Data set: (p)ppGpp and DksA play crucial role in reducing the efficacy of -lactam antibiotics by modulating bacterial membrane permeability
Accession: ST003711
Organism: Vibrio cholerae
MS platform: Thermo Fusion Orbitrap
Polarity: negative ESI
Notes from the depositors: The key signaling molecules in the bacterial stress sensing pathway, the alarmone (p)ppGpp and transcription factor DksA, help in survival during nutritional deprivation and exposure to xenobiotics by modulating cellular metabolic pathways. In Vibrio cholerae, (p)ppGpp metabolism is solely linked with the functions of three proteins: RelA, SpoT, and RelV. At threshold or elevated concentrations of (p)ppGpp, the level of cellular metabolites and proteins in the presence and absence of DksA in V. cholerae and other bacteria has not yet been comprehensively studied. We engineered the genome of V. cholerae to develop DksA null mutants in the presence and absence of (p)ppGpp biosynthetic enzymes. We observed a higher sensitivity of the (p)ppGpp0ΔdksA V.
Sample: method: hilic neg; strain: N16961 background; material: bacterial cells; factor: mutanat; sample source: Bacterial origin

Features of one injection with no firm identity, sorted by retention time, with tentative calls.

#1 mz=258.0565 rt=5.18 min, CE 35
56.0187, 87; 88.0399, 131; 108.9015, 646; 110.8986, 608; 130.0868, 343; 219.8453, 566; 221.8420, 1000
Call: Reads as inorganic or metal-containing ion. Confidence 0.80. The spectrum may be mixed.

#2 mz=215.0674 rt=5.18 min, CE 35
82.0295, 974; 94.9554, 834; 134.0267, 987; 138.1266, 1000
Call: Ion formula probably C8H11N2O5-. A better scan would help confirm this. Much of the strong signal is not assigned to this ion. The spectrum may be mixed.

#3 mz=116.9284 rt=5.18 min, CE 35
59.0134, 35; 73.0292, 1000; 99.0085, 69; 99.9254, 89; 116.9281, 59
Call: Formula: undetermined. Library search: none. The spectrum may be mixed.

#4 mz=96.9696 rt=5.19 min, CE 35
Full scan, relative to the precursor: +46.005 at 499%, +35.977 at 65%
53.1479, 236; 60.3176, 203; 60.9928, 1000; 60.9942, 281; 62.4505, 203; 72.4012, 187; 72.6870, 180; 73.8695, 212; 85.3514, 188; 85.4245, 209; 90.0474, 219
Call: Ion formula CH2ClO3-; adduct and structure open. A better scan would help confirm this. Much of the strong signal is not assigned to this ion.

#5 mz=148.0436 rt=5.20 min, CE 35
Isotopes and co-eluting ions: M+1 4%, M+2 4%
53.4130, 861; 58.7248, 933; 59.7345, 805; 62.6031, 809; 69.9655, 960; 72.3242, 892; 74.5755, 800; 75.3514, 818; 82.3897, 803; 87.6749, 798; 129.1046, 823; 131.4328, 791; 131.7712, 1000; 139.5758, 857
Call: Ion formula probably C5H10NO2S-. A better scan would help confirm this. Much of the strong signal is not assigned to this ion.

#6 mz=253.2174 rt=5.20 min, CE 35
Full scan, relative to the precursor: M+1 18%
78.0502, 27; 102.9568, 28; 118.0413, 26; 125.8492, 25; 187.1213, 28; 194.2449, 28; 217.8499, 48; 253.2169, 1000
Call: Ion formula probably C16H29O2-.

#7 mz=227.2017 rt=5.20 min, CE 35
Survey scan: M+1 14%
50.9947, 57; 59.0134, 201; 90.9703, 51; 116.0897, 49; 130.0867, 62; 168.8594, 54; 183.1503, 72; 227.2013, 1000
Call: Ion formula C14H27O2-; adduct and structure open.

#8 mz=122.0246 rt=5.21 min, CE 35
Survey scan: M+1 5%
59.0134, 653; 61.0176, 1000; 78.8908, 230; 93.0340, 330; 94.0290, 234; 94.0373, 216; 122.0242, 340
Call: Ion formula probably C6H4NO2-. A better scan would help confirm this.

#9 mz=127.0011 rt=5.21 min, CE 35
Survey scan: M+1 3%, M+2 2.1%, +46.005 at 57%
59.0135, 1000 = C2H3O2- loss of CHNaO2; 65.8962, 68; 67.3462, 60; 70.8517, 58; 73.7416, 66; 79.1493, 77; 82.4908, 69; 92.3274, 67; 105.5658, 65; 123.2679, 70
Call: C3H4NaO4-; most likely C3H6O4 as [M+Na-2H]-. No structure assigned. Another ion of the same compound would help confirm this. Confidence 0.86.

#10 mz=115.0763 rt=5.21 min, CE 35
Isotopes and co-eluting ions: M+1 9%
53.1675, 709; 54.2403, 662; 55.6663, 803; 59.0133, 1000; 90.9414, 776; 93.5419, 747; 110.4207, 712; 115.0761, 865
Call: Ion formula probably C6H11O2-. A better scan would help confirm this. Much of the strong signal is not assigned to this ion.

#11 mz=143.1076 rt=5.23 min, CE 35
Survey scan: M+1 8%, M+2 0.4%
59.0135, 1000 = C2H3O2- loss of C6H12; 143.1073, 256 = precursor
Call: C8H15O2-; most likely C8H16O2 as [M-H]-. No structure assigned. Confidence 0.85.
Possible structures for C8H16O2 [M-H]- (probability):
octanoate, CCCCCCCC(=O)O 27%
Hexyl acetate, CCCCCCOC(C)=O 6%
none of these 67%

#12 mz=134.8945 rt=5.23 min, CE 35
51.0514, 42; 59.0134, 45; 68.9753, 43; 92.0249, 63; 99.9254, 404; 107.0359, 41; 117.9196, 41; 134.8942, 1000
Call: Formula: undetermined. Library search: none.

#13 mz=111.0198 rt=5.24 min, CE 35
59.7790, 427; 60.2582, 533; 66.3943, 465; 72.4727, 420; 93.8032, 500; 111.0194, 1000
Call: Ion formula probably C4H3N2O2-. A better scan would help confirm this. Much of the strong signal is not assigned to this ion. The spectrum may be mixed.

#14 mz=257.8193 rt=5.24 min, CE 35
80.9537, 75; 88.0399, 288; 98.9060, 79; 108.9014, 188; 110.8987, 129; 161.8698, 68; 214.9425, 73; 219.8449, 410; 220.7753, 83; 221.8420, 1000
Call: Reads as inorganic or metal-containing ion. A better scan would help confirm this. Confidence 0.78. The spectrum may be mixed.

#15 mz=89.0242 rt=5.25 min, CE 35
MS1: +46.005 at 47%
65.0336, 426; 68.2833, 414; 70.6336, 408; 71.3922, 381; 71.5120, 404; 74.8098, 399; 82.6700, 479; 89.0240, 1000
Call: Ion formula probably C3H5O3-. Possibly formed in the source. Much of the strong signal is not assigned to this ion.

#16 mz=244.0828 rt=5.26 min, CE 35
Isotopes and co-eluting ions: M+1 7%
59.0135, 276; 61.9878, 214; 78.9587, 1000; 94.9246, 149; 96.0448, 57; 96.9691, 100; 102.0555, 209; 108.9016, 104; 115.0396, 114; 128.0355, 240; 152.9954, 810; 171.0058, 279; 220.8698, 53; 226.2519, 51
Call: Ion formula C10H14NO6-; adduct and structure open. A better scan would help confirm this. Much of the strong signal is not assigned to this ion.

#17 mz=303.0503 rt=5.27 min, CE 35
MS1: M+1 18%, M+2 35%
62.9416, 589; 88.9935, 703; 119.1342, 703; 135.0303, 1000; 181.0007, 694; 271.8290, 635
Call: Ion formula C10H12ClN4O5-; adduct and structure open. Another ion of the same compound would help confirm this. Much of the strong signal is not assigned to this ion.

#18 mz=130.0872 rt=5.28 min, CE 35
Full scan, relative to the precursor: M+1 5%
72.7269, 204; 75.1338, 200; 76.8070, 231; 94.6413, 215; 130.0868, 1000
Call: Ion formula probably C6H12NO2-. A better scan would help confirm this.

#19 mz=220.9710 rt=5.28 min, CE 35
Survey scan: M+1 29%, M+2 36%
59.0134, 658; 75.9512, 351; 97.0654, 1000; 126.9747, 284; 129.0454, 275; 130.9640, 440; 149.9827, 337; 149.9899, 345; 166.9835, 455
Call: Reads as inorganic or metal-containing ion. A better scan would help confirm this. Confidence 0.78.

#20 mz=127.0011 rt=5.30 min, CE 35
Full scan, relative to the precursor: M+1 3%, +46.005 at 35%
51.4482, 84; 55.4167, 68; 59.0135, 1000 = C2H3O2- loss of CHNaO2; 68.3270, 56; 69.4112, 66; 70.0750, 60; 79.8456, 60; 98.4963, 61
Call: C3H4NaO4-; most likely C3H6O4 as [M+Na-2H]-. No structure assigned. Another ion of the same compound would help confirm this. Confidence 0.85.

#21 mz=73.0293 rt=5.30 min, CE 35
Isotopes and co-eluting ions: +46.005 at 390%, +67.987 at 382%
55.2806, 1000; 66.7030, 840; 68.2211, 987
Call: Ion formula probably C3H5O2-. Possibly formed in the source. Much of the strong signal is not assigned to this ion.

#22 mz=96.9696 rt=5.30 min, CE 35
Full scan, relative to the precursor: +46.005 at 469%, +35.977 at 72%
52.3993, 107; 60.9928, 1000 = CHO3- loss of HCl; 63.3691, 114; 63.4645, 104; 83.4886, 97
Call: Ion formula CH2ClO3-; adduct and structure open. A better scan would help confirm this. Confidence 0.91.

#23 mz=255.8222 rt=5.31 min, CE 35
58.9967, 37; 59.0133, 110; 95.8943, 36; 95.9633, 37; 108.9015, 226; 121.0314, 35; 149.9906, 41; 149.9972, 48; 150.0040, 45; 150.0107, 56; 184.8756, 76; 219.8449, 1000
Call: Reads as inorganic or metal-containing ion. A better scan would help confirm this. Confidence 0.78. The spectrum may be mixed.

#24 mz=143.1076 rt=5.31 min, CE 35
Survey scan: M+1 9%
59.0135, 1000 = C2H3O2- loss of C6H12; 143.1073, 252 = precursor
Call: C8H15O2-; most likely C8H16O2 as [M-H]-. No structure assigned. A better scan would help confirm this. Confidence 0.81.
Possible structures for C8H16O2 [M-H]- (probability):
Hexyl acetate, CCCCCCOC(C)=O 22%
none of these 78%

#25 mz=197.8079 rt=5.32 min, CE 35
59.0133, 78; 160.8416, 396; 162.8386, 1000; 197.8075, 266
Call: Reads as inorganic or metal-containing ion. Confidence 0.80.

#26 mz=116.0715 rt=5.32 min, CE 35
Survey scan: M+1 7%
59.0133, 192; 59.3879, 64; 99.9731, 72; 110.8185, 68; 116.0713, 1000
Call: Ion formula C5H10NO2-; adduct and structure open. A better scan would help confirm this.

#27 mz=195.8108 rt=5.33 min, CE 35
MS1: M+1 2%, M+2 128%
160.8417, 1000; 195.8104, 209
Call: Reads as inorganic or metal-containing ion. A better scan would help confirm this. Confidence 0.78.

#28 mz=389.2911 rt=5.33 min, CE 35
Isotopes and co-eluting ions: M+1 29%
59.0135, 1000 = C2H3O2-; 71.9061, 31; 92.9275, 60; 108.9015, 71; 110.8984, 48; 177.9098, 32
Call: Ion formula C21H41O6-; adduct and structure open. A better scan would help confirm this. Confidence 0.94.

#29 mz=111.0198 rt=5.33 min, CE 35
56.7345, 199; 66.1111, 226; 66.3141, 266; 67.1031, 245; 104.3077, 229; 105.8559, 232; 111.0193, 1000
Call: Ion formula probably C4H3N2O2-. A better scan would help confirm this. Much of the strong signal is not assigned to this ion. The spectrum may be mixed.
